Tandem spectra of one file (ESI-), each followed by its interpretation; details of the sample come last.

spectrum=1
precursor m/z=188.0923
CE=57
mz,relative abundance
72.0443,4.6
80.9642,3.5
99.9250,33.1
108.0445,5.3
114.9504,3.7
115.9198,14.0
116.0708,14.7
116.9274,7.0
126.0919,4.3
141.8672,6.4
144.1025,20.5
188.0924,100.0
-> Likely formula C8H15NO4 ([M-H]-, ion C8H14NO4-). RT 50 s.

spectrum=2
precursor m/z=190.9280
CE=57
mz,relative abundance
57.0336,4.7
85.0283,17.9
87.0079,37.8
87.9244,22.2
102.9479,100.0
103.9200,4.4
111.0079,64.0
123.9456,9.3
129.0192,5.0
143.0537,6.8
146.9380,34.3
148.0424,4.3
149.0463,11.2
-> Likely inorganic or metal-containing ion. Confidence 0.80. The spectrum may be mixed. RT 51 s.

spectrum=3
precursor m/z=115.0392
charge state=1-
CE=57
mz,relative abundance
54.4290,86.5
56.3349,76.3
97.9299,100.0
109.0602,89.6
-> Ion formula C5H7O3-; adduct and structure open. A better scan would help confirm this. Some main peaks are unassigned, so the spectrum may be mixed. RT 51 s.

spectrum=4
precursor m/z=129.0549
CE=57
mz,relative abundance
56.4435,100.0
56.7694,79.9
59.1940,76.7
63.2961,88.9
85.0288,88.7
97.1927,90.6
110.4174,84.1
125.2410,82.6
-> Ion formula C6H9O3-; adduct and structure open. A better scan would help confirm this. Some main peaks are unassigned, so the spectrum may be mixed. RT 50 s.

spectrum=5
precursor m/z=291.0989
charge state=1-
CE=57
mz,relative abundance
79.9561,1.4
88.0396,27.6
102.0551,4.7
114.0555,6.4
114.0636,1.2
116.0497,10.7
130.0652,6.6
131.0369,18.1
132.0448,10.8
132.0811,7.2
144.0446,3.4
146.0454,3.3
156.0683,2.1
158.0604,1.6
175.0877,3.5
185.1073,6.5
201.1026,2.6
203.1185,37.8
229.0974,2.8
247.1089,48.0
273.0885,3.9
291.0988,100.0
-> Ion formula probably C14H15N2O5-. Confidence 0.56. RT 49 s.
Peaks: 88.0396: C3H6NO2-; 102.0551: C4H8NO2- loss of C10H7NO3; 114.0555: C5H8NO2- loss of C9H7NO3; 116.0497: C8H6N- loss of C6H9NO5; 130.0652: C9H8N- loss of C5H7NO5; 132.0448: C8H6NO- loss of C6H9NO4; 132.0811: C9H10N- loss of C5H5NO5; 144.0446: C9H6NO- loss of C5H9NO4; 146.0454: C5H8NO4- loss of C9H7NO; 175.0877: C10H11N2O- loss of C4H4O4; 185.1073: C12H13N2- loss of C2H2O5; 201.1026: C12H13N2O- loss of C2H2O4; 203.1185: C12H15N2O- loss of C2O4; 229.0974: C13H13N2O2- loss of CH2O3; 247.1089: C13H15N2O3- loss of CO2; 273.0885: C14H13N2O4- loss of H2O; 291.0988: C14H15N2O5- (precursor)

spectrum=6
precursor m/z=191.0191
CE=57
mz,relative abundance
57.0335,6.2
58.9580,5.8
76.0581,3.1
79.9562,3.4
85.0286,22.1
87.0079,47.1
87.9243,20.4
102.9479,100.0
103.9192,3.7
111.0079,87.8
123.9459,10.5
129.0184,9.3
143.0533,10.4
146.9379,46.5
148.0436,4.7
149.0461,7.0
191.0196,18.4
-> [M-H]- of C6H8O7, probably Citric acid, O=C(O)CC(O)(CC(=O)O)C(=O)O. The spectrum may be mixed. RT 49 s.

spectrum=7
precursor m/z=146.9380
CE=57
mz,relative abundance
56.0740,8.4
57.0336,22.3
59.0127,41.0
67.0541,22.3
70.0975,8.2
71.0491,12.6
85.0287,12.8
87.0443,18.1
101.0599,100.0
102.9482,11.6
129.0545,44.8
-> Likely inorganic or metal-containing ion. A better scan would help confirm this. Confidence 0.78. The spectrum may be mixed. RT 50 s.

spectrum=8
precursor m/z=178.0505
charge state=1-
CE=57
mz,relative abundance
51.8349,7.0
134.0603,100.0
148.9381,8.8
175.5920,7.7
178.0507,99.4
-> Likely formula C9H9NO3 ([M-H]-, ion C9H8NO3-). A better scan would help confirm this. Confidence 0.91. RT 50 s.
Possible structures for C9H9NO3 [M-H]- (probability): 0.32 4-Acetamidobenzoic acid, CC(=O)Nc1ccc(C(=O)O)cc1; 0.05 Hippuric acid, O=C(O)CNC(=O)c1ccccc1; 0.63 something else
Peaks: 134.0603: C8H8NO- loss of CO2; 178.0507: C9H8NO3- (precursor)

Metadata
Instrument: Thermo Q Exactive HF hybrid Orbitrap
Material: bacterial growth medium
Treatment: Granisetronhydrochloride
Medium: Brain Heart Infusion
Dose: 20 µM
Run type: medium control
Sample metadata: sample source: bacterial growth media
Study: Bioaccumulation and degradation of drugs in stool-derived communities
